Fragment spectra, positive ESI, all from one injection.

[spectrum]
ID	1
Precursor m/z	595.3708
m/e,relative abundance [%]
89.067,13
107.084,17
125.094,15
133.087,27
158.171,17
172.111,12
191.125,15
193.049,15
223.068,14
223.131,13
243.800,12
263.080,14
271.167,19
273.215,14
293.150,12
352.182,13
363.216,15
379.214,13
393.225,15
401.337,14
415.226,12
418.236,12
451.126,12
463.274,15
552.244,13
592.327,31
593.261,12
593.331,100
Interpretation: Low-mass fragments fit 172.111 C12H14N+. RT 273 s.

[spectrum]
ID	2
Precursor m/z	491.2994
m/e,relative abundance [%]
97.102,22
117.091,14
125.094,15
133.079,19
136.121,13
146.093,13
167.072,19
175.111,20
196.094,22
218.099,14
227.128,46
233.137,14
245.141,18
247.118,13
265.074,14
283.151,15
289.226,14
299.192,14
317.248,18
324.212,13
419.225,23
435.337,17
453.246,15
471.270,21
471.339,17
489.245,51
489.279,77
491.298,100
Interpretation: Low-mass fragments fit 117.091 C6H13O2+, 97.102 C7H13+. RT 274 s.

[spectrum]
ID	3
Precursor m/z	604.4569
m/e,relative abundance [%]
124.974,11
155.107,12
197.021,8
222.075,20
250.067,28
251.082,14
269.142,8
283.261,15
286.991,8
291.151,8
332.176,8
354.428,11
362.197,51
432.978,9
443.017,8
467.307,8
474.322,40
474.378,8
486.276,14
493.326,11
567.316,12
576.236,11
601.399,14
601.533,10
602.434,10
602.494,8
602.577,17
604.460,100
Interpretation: Tentative composition C36H62NO6+. RT 574 s.
